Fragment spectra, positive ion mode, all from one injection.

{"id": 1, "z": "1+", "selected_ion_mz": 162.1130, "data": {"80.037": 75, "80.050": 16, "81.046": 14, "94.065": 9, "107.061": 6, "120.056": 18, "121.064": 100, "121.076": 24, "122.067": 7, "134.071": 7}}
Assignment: Ion formula probably C7H16NO3+. The call may need more than this one scan. Much of the strong signal is not assigned to this ion. Retention 11.4 min.

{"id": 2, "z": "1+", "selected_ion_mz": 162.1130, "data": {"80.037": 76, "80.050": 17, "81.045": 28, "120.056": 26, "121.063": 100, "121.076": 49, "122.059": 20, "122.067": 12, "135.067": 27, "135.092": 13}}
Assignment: Ion formula probably C7H16NO3+. The call may need more than this one scan. Much of the strong signal is not assigned to this ion. Retention 11.5 min.

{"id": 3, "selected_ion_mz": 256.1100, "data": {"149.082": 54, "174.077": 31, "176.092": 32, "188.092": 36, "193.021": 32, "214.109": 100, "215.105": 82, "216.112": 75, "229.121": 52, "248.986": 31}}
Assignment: Ranked ion formulas (unconfirmed): C14H14N3O2+ (37% of fragment height). Retention 11.5 min.

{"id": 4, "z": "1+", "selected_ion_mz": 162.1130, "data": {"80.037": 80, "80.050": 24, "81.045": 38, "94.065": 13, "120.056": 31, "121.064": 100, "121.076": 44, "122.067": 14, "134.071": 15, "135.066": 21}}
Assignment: Ion formula probably C7H16NO3+. The call may need more than this one scan. Much of the strong signal is not assigned to this ion. Retention 11.5 min.

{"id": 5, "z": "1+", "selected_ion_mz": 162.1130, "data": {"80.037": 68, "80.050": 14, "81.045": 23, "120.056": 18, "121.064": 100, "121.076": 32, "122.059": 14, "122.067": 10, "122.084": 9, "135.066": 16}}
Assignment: Ion formula probably C7H16NO3+. The call may need more than this one scan. Much of the strong signal is not assigned to this ion. Retention 11.5 min.

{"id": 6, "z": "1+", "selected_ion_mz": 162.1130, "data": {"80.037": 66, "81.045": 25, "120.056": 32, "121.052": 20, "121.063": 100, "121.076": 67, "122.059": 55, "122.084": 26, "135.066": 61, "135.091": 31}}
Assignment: Ion formula probably C7H16NO3+. The call may need more than this one scan. Retention 11.5 min.

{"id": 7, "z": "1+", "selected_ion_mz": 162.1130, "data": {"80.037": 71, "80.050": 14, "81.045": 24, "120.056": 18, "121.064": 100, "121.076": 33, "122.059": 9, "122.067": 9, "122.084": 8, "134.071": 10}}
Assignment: Ion formula probably C7H16NO3+. The call may need more than this one scan. Much of the strong signal is not assigned to this ion. Retention 11.5 min.

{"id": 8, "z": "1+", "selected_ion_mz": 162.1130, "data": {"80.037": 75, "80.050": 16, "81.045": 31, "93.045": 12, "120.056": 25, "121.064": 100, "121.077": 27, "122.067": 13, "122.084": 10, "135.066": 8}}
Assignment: Ion formula probably C7H16NO3+. The call may need more than this one scan. Much of the strong signal is not assigned to this ion. Retention 11.5 min.

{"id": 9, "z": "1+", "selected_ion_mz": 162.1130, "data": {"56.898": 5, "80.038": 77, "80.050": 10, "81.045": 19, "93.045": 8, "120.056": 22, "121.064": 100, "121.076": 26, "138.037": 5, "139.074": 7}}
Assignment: Ion formula probably C7H16NO3+. The call may need more than this one scan. Much of the strong signal is not assigned to this ion. Retention 11.5 min.

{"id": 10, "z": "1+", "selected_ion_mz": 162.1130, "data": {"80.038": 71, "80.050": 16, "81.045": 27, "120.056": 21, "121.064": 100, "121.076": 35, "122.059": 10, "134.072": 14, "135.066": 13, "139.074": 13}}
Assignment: Ion formula probably C7H16NO3+. The call may need more than this one scan. Much of the strong signal is not assigned to this ion. Retention 11.6 min.

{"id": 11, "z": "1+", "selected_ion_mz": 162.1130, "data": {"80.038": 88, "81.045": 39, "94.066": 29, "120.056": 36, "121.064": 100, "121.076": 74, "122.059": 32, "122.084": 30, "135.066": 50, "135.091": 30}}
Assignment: Ion formula probably C7H16NO3+. The call may need more than this one scan. Much of the strong signal is not assigned to this ion. Retention 11.6 min.

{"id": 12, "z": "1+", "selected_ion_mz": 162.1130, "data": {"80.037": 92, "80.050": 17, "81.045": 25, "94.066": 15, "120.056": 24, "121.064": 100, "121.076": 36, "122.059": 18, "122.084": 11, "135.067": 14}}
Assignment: Ion formula probably C7H16NO3+. The call may need more than this one scan. Much of the strong signal is not assigned to this ion. Retention 11.6 min.

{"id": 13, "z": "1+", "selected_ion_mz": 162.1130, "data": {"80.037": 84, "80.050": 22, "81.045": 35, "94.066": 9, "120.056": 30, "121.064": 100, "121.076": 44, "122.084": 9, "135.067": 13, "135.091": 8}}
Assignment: Ion formula probably C7H16NO3+. The call may need more than this one scan. Much of the strong signal is not assigned to this ion. Retention 11.6 min.

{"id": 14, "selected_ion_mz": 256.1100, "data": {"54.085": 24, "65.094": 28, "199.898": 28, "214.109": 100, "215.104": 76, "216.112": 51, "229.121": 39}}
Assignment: Ranked ion formulas (unconfirmed): C14H14N3O2+ (54% of fragment height). Retention 11.6 min.

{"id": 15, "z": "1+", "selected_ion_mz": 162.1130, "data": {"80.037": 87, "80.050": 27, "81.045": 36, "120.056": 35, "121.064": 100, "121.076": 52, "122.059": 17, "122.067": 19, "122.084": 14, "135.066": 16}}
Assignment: Ion formula probably C7H16NO3+. The call may need more than this one scan. Much of the strong signal is not assigned to this ion. Retention 11.6 min.

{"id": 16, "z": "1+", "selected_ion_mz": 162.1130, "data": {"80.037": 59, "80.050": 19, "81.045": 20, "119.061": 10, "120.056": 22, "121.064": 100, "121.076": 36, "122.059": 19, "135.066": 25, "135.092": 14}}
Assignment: Ion formula probably C7H16NO3+. The call may need more than this one scan. Much of the strong signal is not assigned to this ion. Retention 11.6 min.

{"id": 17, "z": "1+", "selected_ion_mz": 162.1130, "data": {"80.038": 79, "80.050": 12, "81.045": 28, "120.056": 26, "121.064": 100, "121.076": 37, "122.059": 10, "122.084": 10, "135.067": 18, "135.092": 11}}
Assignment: Ion formula probably C7H16NO3+. The call may need more than this one scan. Much of the strong signal is not assigned to this ion. Retention 11.6 min.

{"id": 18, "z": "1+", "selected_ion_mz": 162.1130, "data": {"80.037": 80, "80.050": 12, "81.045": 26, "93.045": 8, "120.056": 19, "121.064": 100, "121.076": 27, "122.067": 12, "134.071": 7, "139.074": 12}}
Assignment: Ion formula probably C7H16NO3+. The call may need more than this one scan. Much of the strong signal is not assigned to this ion. Retention 11.7 min.

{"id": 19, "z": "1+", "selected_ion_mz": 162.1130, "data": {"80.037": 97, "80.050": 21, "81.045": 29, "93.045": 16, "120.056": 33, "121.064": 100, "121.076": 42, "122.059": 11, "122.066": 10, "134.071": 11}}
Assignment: Ion formula probably C7H16NO3+. The call may need more than this one scan. Much of the strong signal is not assigned to this ion. Retention 11.7 min.

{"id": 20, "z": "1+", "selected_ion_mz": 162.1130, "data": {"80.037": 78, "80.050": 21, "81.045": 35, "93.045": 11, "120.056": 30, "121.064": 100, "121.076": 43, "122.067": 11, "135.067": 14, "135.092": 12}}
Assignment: Ion formula probably C7H16NO3+. The call may need more than this one scan. Much of the strong signal is not assigned to this ion. Retention 11.7 min.

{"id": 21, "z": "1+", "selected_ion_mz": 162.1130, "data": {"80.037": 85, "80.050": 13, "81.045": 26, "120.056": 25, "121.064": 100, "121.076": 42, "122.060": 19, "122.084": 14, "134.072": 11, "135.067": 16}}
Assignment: Ion formula probably C7H16NO3+. The call may need more than this one scan. Much of the strong signal is not assigned to this ion. Retention 11.7 min.

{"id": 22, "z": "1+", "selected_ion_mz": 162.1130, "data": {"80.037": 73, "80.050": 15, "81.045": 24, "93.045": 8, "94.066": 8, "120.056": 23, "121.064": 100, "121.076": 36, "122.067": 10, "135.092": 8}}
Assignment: Ion formula probably C7H16NO3+. The call may need more than this one scan. Much of the strong signal is not assigned to this ion. Retention 11.7 min.

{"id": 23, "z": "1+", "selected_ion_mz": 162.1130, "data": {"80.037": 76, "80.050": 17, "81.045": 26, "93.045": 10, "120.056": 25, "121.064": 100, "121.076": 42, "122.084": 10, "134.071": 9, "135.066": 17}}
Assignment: Ion formula probably C7H16NO3+. The call may need more than this one scan. Much of the strong signal is not assigned to this ion. Retention 11.7 min.

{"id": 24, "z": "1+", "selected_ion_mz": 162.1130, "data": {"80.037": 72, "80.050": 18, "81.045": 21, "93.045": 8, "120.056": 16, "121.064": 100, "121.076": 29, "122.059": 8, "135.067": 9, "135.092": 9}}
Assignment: Ion formula probably C7H16NO3+. The call may need more than this one scan. Much of the strong signal is not assigned to this ion. Retention 11.7 min.

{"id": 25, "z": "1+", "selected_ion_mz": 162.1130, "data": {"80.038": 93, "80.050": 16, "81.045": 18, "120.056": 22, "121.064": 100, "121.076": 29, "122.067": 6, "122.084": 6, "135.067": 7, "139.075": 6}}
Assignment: Ion formula probably C7H16NO3+. The call may need more than this one scan. Much of the strong signal is not assigned to this ion. Retention 11.7 min.

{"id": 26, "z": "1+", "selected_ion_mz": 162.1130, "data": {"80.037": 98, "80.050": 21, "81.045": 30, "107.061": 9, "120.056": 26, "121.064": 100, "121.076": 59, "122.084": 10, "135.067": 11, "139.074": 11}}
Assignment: Ion formula probably C7H16NO3+. The call may need more than this one scan. Much of the strong signal is not assigned to this ion. Retention 11.7 min.

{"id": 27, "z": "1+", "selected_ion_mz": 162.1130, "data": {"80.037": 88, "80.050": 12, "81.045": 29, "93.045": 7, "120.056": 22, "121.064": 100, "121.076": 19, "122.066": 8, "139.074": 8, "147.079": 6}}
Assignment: Ion formula probably C7H16NO3+. The call may need more than this one scan. Much of the strong signal is not assigned to this ion. Retention 11.8 min.

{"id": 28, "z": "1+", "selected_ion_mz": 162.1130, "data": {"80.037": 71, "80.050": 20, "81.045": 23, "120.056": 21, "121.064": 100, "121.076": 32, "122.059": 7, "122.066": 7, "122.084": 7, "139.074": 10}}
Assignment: Ion formula probably C7H16NO3+. The call may need more than this one scan. Much of the strong signal is not assigned to this ion. Retention 11.8 min.

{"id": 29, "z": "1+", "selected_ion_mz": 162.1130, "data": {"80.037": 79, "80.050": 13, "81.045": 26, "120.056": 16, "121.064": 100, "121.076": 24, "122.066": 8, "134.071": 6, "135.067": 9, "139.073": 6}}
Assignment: Ion formula probably C7H16NO3+. The call may need more than this one scan. Much of the strong signal is not assigned to this ion. Retention 11.8 min.

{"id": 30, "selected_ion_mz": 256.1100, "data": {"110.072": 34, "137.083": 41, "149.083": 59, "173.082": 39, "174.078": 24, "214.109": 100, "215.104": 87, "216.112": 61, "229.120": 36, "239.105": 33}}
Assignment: Ranked ion formulas (unconfirmed): C14H14N3O2+ (68% of fragment height). Retention 11.8 min.

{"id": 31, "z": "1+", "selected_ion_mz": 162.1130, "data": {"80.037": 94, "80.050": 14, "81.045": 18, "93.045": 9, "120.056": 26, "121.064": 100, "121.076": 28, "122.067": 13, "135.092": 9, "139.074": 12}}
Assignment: Ion formula probably C7H16NO3+. The call may need more than this one scan. Much of the strong signal is not assigned to this ion. Retention 11.8 min.

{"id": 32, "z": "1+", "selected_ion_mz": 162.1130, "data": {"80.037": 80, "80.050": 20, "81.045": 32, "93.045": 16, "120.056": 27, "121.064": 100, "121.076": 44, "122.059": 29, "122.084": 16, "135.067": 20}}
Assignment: Ion formula probably C7H16NO3+. The call may need more than this one scan. Much of the strong signal is not assigned to this ion. Retention 11.8 min.

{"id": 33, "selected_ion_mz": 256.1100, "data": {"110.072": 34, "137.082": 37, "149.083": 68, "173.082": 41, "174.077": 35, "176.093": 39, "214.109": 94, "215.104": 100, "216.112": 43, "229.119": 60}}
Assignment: Ranked ion formulas (unconfirmed): C14H14N3O2+ (62% of fragment height). Retention 11.8 min.

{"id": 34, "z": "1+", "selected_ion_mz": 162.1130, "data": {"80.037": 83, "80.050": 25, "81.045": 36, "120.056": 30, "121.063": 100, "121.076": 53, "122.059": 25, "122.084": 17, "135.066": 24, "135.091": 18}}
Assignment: Ion formula probably C7H16NO3+. The call may need more than this one scan. Much of the strong signal is not assigned to this ion. Retention 11.8 min.

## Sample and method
Source given for the study: chemicals
Mass spectrometer: Q Exactive Plus
Dose: 0.05 uM
Setting: Metal surface
Time: 2880 min
Material: hydroxybupropion
Study: Swabbing Project Massive Documents data
Keywords: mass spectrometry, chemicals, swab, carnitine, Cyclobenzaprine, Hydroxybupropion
